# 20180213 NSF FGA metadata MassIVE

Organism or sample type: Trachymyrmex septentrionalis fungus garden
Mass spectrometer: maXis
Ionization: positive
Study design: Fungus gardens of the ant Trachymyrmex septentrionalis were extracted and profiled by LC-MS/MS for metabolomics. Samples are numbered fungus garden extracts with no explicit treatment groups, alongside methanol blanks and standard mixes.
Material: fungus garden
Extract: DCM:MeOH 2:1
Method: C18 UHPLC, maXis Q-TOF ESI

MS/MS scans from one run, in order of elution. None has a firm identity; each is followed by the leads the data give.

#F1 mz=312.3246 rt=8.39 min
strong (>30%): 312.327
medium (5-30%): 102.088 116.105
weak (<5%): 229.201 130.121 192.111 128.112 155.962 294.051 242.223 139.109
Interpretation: Best ion formula, uncertain: C20H42NO+.

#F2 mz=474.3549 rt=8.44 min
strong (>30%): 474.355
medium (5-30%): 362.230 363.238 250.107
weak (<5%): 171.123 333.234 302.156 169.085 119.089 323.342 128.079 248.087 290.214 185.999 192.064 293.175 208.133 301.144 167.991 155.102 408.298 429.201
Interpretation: Best ion formula, uncertain: C29H48NO4+. A better scan would help confirm this. Estimated probability 0.82.
Peaks:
- m/z 474.355 precursor
- m/z 362.230 C21H32NO4+
- m/z 293.175 C17H25O4+
- m/z 250.107 C13H16NO4+
- m/z 208.133 C12H18NO2+
- m/z 192.064 C10H10NO3+
- m/z 169.085 C9H13O3+

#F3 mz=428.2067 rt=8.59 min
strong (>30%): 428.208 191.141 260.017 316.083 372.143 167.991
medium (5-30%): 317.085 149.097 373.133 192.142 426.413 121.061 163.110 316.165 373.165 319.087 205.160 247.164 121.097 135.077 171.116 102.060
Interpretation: C25H34NOS2+; most likely C25H33NOS2 as [M+H]+. No structure assigned. Class: Benzothiazoles. Estimated probability 0.77.
Peaks:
- m/z 428.208 precursor
- m/z 373.165 C22H29OS2+ (loss of C3H5N)
- m/z 372.143 C21H26NOS2+ (loss of C4H8)
- m/z 316.083 C17H18NOS2+
- m/z 205.160 C11H25OS+
- m/z 191.141 C13H19O+
- m/z 171.116 C13H15+
- m/z 163.110 C11H15O+
- m/z 149.097 C10H13O+

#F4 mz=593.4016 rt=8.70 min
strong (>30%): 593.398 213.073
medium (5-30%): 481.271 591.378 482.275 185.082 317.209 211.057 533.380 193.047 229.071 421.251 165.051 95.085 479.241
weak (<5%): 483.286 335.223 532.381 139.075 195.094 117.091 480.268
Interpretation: Best ion formula, uncertain: C32H58NaO8+. A better scan would help confirm this.

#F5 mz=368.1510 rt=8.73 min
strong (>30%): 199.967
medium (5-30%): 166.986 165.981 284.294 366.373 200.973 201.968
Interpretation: Best ion formula, uncertain: C19H30NS3+. Some main peaks are unassigned, so the spectrum may be mixed.

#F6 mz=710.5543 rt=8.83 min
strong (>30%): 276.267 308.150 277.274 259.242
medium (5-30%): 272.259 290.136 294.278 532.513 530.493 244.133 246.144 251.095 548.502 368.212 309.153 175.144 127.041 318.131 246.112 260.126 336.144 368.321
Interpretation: Best ion formula, uncertain: C41H76NO8+. Class: Sphingolipids. Estimated probability 0.83.
Peaks:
- m/z 548.502 C35H66NO3+
- m/z 530.493 C35H64NO2+
- m/z 336.144 C17H22NO6+
- m/z 308.150 C16H22NO5+
- m/z 294.278 C19H36NO+
- m/z 276.267 C19H34N+
- m/z 272.259 C16H34NO2+
- m/z 259.242 C19H31+
- m/z 246.112 C14H16NO3+
- m/z 244.133 C15H18NO2+

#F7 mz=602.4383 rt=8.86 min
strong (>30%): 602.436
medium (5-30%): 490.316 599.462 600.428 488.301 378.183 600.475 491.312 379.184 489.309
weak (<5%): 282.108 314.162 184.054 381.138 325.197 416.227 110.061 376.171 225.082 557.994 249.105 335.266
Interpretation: Best ion formula, uncertain: C34H61NNaO6+. A better scan would help confirm this.

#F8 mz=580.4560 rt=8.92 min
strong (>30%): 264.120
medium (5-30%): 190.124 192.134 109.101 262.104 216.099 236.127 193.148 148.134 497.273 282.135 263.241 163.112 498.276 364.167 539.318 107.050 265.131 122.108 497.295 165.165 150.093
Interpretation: Best ion formula, uncertain: C34H62NO6+. This ion alone may not settle the call. Some main peaks are unassigned, so the spectrum may be mixed.

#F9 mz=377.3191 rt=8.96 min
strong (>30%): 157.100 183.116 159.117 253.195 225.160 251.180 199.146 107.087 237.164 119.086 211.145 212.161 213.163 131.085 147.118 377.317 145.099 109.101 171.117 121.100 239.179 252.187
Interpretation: C28H41+; most likely C28H44O2 as [M+H-2H2O]+. No structure assigned. A better scan would help confirm this. Estimated probability 0.73.
Chance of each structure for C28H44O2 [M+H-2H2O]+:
- 1alpha-hydroxyvitamin D2, C=C1C(=CC=C2CCCC3(C)C2CCC3C(C)C=CC(C)C(C)C)CC(O)CC1O (35%)
- CC1=C(C=CC2=CCCC3(C)C2CCC3C(C)C=CC(C)C(C)C)CC(O)CC1O (3%)
- not listed (62%)
Peaks:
- m/z 377.317 precursor
- m/z 253.195 C19H25+
- m/z 251.180 C19H23+
- m/z 239.179 C18H23+
- m/z 237.164 C18H21+
- m/z 213.163 C16H21+
- m/z 199.146 C15H19+
- m/z 183.116 C14H15+
- m/z 171.117 C13H15+
- m/z 159.117 C12H15+
- m/z 157.100 C12H13+
- m/z 147.118 C11H15+
- m/z 131.085 C10H11+
- m/z 121.100 C9H13+
- m/z 119.086 C9H11+
- m/z 109.101 C8H13+

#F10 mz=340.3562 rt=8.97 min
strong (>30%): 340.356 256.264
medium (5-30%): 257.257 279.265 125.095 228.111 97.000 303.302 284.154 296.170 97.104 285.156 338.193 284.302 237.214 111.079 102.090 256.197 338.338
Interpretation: Composition C22H46NO+; not identified further. A better scan would help confirm this.

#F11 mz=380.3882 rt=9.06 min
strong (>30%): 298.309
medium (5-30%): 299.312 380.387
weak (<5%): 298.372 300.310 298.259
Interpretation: Composition C25H50NO+; not identified further. A better scan would help confirm this. Estimated probability 0.94.
Peaks:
- m/z 380.387 precursor
- m/z 298.309 C19H40NO+ (loss of C6H10)

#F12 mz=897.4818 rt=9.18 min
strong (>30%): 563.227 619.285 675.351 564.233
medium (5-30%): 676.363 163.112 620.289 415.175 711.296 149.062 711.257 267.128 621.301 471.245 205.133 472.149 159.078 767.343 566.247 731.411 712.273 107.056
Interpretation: Best ion formula, uncertain: C53H69O12+. Estimated probability 0.57.
Chance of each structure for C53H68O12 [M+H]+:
- CC(C)(C)c1cc(CCC(=O)OCC(COC(=O)CCc2ccc(O)cc2)(COC(=O)CCc2ccc(O)cc2)COC(=O)CCc2cc(C(C)(C)C)c(O)c(C(C)(C)C)c2)ccc1O (in silico) (14%)
- not listed (86%)
Peaks:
- m/z 767.343 C45H51O11+
- m/z 675.351 C40H51O9+
- m/z 621.301 C36H45O9+
- m/z 619.285 C36H43O9+
- m/z 563.227 C32H35O9+
- m/z 471.245 C20H39O12+
- m/z 415.175 C23H27O7+
- m/z 163.112 C11H15O+

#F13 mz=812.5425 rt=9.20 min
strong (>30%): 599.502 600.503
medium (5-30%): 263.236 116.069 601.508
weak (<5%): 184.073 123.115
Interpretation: Best ion formula, uncertain: C44H79NO10P+. Estimated probability 0.89.
Peaks:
- m/z 599.502 C39H67O4+
- m/z 263.236 C18H31O+
- m/z 184.073 C5H15NO4P+
- m/z 123.115 C9H15+
- m/z 116.069 C5H10NO2+

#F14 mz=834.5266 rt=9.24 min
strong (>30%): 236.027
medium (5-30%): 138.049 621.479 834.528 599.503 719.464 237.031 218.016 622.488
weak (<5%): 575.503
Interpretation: C44H78NNaO10P+; most likely C44H78NO10P as [M+Na]+. No structure assigned. Estimated probability 0.72.

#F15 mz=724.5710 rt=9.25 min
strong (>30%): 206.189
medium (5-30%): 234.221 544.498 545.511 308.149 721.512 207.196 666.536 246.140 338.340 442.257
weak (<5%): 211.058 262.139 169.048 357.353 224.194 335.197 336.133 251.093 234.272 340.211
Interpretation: A weak lead: HexCer 36:3;O2, C42H77NO8, [M+H]+. Estimated probability 0.56.
Peaks:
- m/z 357.353 C26H45+
- m/z 340.211 C18H30NO5+
- m/z 338.340 C22H44NO+
- m/z 335.197 C23H27O2+
- m/z 308.149 C16H22NO5+
- m/z 234.221 C16H28N+
- m/z 206.189 C14H24N+
- m/z 169.048 C8H9O4+
